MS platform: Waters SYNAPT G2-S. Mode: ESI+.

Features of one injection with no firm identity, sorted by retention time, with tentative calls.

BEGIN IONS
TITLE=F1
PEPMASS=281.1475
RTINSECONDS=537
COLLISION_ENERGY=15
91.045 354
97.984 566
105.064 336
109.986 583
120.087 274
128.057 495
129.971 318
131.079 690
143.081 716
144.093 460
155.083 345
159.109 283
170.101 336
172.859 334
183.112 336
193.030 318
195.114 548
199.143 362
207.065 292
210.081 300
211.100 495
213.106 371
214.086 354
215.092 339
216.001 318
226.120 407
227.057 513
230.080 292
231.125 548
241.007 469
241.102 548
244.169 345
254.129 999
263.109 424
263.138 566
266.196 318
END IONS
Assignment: Mass differences fit H2O to 263.138. No confident formula. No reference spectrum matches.

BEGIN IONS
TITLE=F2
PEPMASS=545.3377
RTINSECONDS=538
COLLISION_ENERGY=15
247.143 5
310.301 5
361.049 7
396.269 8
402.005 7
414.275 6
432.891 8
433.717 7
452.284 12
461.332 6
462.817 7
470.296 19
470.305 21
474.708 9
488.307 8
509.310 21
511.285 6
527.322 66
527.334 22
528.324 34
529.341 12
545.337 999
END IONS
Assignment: Mass differences fit H2O to 527.322, C2H5NO2 to 470.305. No confident formula. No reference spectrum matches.

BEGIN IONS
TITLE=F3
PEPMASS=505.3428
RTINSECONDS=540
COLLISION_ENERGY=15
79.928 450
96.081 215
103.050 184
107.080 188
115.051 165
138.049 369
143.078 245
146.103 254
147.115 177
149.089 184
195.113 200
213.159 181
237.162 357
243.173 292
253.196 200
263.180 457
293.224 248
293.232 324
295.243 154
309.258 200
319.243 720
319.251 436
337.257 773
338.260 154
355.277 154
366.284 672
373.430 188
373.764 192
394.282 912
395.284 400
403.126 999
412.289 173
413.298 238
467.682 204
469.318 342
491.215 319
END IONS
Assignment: Mass differences fit 2 H2O to 469.318. No confident formula. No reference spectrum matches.
